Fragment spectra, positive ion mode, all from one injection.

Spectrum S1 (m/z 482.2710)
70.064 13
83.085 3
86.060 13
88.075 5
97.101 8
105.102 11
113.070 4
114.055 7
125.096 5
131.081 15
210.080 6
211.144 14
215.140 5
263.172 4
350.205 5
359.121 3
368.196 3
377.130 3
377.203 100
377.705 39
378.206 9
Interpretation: Small ions: 131.081 C5H11N2O2+, 114.055 C5H8NO2+, 105.102 C4H13N2O+, 97.101 C7H13+, 86.060 C4H8NO+. Formula: undetermined. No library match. RT = 207 s

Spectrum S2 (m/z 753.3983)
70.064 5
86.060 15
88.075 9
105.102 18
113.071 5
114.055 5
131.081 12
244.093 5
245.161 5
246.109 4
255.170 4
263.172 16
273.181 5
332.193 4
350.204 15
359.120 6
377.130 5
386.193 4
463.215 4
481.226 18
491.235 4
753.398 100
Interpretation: Small ions: 131.081 C5H11N2O2+, 114.055 C5H8NO2+, 113.071 C5H9N2O+, 105.102 C4H13N2O+, 88.075 C4H10NO+, 86.060 C4H8NO+, 70.064 C4H8N+. Possible markers: 70.064 (proline immonium). Formula: undetermined. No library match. RT = 206 s

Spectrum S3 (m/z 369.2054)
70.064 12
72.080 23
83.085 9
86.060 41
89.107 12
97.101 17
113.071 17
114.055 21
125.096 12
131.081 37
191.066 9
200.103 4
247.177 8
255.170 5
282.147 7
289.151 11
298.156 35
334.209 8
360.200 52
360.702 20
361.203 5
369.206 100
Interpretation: Small ions: 131.081 C5H11N2O2+, 125.096 C8H13O+, 114.055 C5H8NO2+, 113.071 C5H9N2O+, 97.101 C7H13+, 89.107 C4H13N2+, 86.060 C4H8NO+, 83.085 C6H11+. Formula: undetermined. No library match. RT = 204 s

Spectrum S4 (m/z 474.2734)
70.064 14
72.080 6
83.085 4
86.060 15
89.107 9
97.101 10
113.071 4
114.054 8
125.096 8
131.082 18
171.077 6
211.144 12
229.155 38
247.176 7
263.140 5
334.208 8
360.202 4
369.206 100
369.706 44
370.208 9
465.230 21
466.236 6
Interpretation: Small ions: 131.082 C5H11N2O2+, 125.096 C8H13O+, 114.054 C5H8NO2+, 97.101 C7H13+, 89.107 C4H13N2+, 86.060 C4H8NO+, 72.080 C4H10N+. Formula: undetermined. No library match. RT = 208 s

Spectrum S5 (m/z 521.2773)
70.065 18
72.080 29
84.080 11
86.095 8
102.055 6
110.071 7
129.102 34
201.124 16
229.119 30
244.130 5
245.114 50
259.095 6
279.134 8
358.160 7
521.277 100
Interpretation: Small ions: 129.102 C6H13N2O+, 110.071 C5H8N3+, 102.055 C4H8NO2+, 72.080 C4H10N+, 70.065 C4H8N+. Possible markers: 70.065 (proline immonium). Formula: undetermined. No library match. RT = 213 s

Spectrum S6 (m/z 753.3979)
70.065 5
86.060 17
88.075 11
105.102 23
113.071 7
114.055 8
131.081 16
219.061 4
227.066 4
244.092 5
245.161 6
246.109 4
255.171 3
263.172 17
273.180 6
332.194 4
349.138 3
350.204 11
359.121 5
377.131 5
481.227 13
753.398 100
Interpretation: Small ions: 131.081 C5H11N2O2+, 114.055 C5H8NO2+, 113.071 C5H9N2O+, 105.102 C4H13N2O+, 88.075 C4H10NO+, 86.060 C4H8NO+, 70.065 C4H8N+. Possible markers: 70.065 (proline immonium). Formula: undetermined. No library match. RT = 192 s

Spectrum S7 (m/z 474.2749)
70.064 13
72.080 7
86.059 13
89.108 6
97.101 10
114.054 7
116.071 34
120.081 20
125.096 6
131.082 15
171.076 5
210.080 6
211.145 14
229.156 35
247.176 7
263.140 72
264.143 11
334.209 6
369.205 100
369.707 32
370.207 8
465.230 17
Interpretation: Small ions: 171.076 C7H11N2O3+, 131.082 C5H11N2O2+, 125.096 C8H13O+, 120.081 C8H10N+, 116.071 C5H10NO2+, 114.054 C5H8NO2+, 97.101 C7H13+, 89.108 C4H13N2+, 86.059 C4H8NO+, 72.080 C4H10N+. Possible markers: 120.081 (phenylalanine immonium). Formula: undetermined. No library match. RT = 193 s

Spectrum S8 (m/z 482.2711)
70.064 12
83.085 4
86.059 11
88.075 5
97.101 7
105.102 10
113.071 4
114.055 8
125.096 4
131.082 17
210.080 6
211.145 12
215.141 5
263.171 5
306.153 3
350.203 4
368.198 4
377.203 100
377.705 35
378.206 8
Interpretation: Small ions: 131.082 C5H11N2O2+, 114.055 C5H8NO2+, 105.102 C4H13N2O+, 97.101 C7H13+, 88.075 C4H10NO+, 86.059 C4H8NO+, 70.064 C4H8N+. Formula: undetermined. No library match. RT = 210 s

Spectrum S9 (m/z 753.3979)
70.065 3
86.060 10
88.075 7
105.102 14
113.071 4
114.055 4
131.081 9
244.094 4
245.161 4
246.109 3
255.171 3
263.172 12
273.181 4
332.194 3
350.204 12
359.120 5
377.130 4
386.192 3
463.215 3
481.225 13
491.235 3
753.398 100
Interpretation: Small ions: 131.081 C5H11N2O2+, 114.055 C5H8NO2+, 113.071 C5H9N2O+, 105.102 C4H13N2O+, 88.075 C4H10NO+, 86.060 C4H8NO+, 70.065 C4H8N+. Possible markers: 70.065 (proline immonium). Formula: undetermined. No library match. RT = 205 s

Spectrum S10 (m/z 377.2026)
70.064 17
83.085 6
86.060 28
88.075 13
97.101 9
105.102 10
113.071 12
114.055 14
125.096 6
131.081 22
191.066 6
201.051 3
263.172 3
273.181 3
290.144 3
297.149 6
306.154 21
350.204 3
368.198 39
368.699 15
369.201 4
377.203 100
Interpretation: Small ions: 131.081 C5H11N2O2+, 125.096 C8H13O+, 114.055 C5H8NO2+, 113.071 C5H9N2O+, 105.102 C4H13N2O+, 97.101 C7H13+, 88.075 C4H10NO+, 86.060 C4H8NO+, 83.085 C6H11+. Formula: undetermined. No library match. RT = 205 s

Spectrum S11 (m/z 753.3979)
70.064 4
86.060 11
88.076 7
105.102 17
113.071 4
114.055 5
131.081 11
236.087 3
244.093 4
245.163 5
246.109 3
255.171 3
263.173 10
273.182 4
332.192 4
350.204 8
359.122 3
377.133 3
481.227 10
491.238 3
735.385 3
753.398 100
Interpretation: Neutral losses: H2O to 735.385. Small ions: 131.081 C5H11N2O2+, 114.055 C5H8NO2+, 113.071 C5H9N2O+, 105.102 C4H13N2O+, 88.076 C4H10NO+, 86.060 C4H8NO+, 70.064 C4H8N+. Possible markers: 70.064 (proline immonium). Formula: undetermined. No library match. RT = 196 s

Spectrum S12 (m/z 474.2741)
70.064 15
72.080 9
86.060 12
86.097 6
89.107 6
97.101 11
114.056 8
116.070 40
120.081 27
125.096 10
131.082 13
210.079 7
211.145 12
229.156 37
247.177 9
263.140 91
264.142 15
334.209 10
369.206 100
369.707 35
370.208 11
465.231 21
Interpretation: Best ion formula, uncertain: C21H38N5O7+. What was isolated is the M+2 isotope of that ion. Estimated probability 0.58. RT = 195 s

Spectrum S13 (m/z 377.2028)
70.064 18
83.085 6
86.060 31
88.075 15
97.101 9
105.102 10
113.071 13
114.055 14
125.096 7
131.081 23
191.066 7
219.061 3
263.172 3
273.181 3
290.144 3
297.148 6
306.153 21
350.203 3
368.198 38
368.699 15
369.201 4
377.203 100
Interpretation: Small ions: 131.081 C5H11N2O2+, 125.096 C8H13O+, 114.055 C5H8NO2+, 113.071 C5H9N2O+, 105.102 C4H13N2O+, 97.101 C7H13+, 88.075 C4H10NO+, 86.060 C4H8NO+, 83.085 C6H11+. Formula: undetermined. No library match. RT = 204 s

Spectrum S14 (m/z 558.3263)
70.064 30 C4H8N+
72.081 6 C4H10N+
86.096 6 C5H12N+
126.056 7 C6H8NO2+
171.148 7 C9H19N2O+
173.130 5
203.105 6
217.118 19 C9H17N2O4+
229.155 9 C11H21N2O3+
245.113 10 C10H17N2O5+
263.139 62 C14H19N2O3+
264.142 8
360.192 100
361.196 22
558.328 23 precursor
Interpretation: Likely CC(C)C(N)C(=O)NC(C(=O)N1CCCC1C(=O)N1CCCC1C(=O)NC(Cc1ccccc1)C(=O)O)C(C)C or a close isomer (C29H43N5O6, [M+H]+). Likely class: Polypeptides. Estimated probability 0.77. RT = 211 s.
Possible structures for C29H43N5O6 [M+H]+ (probability): 0.77 CC(C)C(N)C(=O)NC(C(=O)N1CCCC1C(=O)N1CCCC1C(=O)NC(Cc1ccccc1)C(=O)O)C(C)C; 0.23 none of these

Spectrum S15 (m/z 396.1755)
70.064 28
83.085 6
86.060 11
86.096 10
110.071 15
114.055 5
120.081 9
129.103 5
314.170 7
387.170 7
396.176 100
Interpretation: Small ions: 120.081 C8H10N+, 114.055 C5H8NO2+, 110.071 C5H8N3+, 86.096 C5H12N+, 86.060 C4H8NO+, 83.085 C6H11+. Possible markers: 120.081 (phenylalanine immonium), 110.071 (histidine immonium), 86.096 (leucine or isoleucine immonium). Formula: undetermined. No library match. RT = 208 s

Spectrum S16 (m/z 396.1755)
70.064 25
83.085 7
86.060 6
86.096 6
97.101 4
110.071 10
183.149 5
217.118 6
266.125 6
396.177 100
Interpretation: Small ions: 110.071 C5H8N3+, 97.101 C7H13+, 86.096 C5H12N+, 86.060 C4H8NO+, 83.085 C6H11+. Possible markers: 110.071 (histidine immonium), 86.096 (leucine or isoleucine immonium). Formula: undetermined. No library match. RT = 210 s

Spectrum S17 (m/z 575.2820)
70.064 57 C4H8N+
98.060 7 C5H8NO+
101.071 9 C4H9N2O+
110.071 17 C5H8N3+
120.081 37 C8H10N+
126.055 8 C6H8NO2+
155.093 8 C6H11N4O+
198.125 7
216.099 9
217.084 8 C9H9N6O+
217.121 32
226.119 20 C10H16N3O3+
234.108 8 C8H16N3O5+
235.118 12
245.131 14
266.125 10 C11H16N5O3+
285.121 9
314.172 18
331.162 28
363.177 6
428.213 17 C18H30N5O7+
575.282 100 precursor
Interpretation: [M+H]+ of C27H38N6O8; a weak lead is NC(=O)CCC(NC(=O)C1CCCN1C(=O)C1CCCN1C(=O)C(N)Cc1ccccc1)C(=O)NC(CO)C(=O)O or something close to it. Likely class: Polypeptides. Estimated probability 0.64. RT = 193 s.
Possible structures for C27H38N6O8 [M+H]+ (probability): 0.64 NC(=O)CCC(NC(=O)C1CCCN1C(=O)C1CCCN1C(=O)C(N)Cc1ccccc1)C(=O)NC(CO)C(=O)O; 0.36 none of these

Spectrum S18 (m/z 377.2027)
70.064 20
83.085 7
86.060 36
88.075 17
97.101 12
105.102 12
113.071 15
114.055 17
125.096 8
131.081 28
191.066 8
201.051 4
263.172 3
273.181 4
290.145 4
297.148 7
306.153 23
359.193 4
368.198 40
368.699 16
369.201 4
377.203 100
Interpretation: Small ions: 131.081 C5H11N2O2+, 125.096 C8H13O+, 114.055 C5H8NO2+, 113.071 C5H9N2O+, 105.102 C4H13N2O+, 97.101 C7H13+, 88.075 C4H10NO+, 86.060 C4H8NO+, 83.085 C6H11+. Formula: undetermined. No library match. RT = 202 s

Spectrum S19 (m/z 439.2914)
70.064 71 C4H8N+
71.067 4
84.080 3
86.096 27 C5H12N+
98.060 20 C5H8NO+
126.055 12 C6H8NO2+
129.103 4 C6H13N2O+
183.149 25 C10H19N2O+
211.144 69 C11H19N2O2+
212.148 8
229.156 100
230.160 14
326.207 61 C16H28N3O4+
327.212 8
337.688 5
439.290 80 precursor
Interpretation: Likely formula C22H38N4O5 ([M+H]+, ion C22H39N4O5+). Likely class: Polypeptides. Estimated probability 0.99. RT = 207 s.
Possible structures for C22H38N4O5 [M+H]+ (probability): 0.04 CC(C)CC(N)C(=O)N1CCCC1C(=O)N1CCCC1C(=O)NC(CC(C)C)C(=O)O; 0.04 CCC(C)C(NC(=O)C1CCCN1C(=O)C1CCCN1C(=O)C(N)CC(C)C)C(=O)O (in silico); 0.03 CCC(C)C(N)C(=O)N1CCCC1C(=O)N1CCCC1C(=O)NC(C(=O)O)C(C)CC (in silico); 0.03 CCC(C)C(N)C(=O)N1CCCC1C(=O)N1CCCC1C(=O)NC(CC(C)C)C(=O)O (in silico); 0.86 none of these

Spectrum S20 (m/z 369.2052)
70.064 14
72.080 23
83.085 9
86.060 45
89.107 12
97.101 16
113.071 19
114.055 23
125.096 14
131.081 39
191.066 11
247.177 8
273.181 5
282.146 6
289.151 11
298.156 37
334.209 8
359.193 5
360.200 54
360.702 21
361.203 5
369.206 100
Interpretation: Small ions: 131.081 C5H11N2O2+, 125.096 C8H13O+, 114.055 C5H8NO2+, 113.071 C5H9N2O+, 97.101 C7H13+, 89.107 C4H13N2+, 86.060 C4H8NO+, 83.085 C6H11+. Formula: undetermined. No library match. RT = 202 s

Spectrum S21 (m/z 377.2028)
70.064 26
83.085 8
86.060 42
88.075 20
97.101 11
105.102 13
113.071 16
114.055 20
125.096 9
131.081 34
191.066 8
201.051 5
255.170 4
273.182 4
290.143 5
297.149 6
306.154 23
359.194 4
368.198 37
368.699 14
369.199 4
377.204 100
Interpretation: Small ions: 131.081 C5H11N2O2+, 125.096 C8H13O+, 114.055 C5H8NO2+, 113.071 C5H9N2O+, 105.102 C4H13N2O+, 97.101 C7H13+, 88.075 C4H10NO+, 86.060 C4H8NO+, 83.085 C6H11+. Formula: undetermined. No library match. RT = 191 s

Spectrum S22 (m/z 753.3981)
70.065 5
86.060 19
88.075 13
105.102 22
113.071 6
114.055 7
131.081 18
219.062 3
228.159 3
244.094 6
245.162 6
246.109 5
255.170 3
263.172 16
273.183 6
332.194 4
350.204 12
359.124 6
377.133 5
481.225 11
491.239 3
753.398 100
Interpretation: Small ions: 131.081 C5H11N2O2+, 114.055 C5H8NO2+, 113.071 C5H9N2O+, 105.102 C4H13N2O+, 88.075 C4H10NO+, 86.060 C4H8NO+, 70.065 C4H8N+. Possible markers: 70.065 (proline immonium). Tentative formulas, best first: C42H53N6O7+ 0.11. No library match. RT = 194 s

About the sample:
Organism: Burkholderia
Instrument: impact
Medium: LB
Time: 48 h
Strain: Burkholderia dolosa AU0645
Extract: solid-phase extraction
Data set: Burkholderia trimethoprim LB
MassIVE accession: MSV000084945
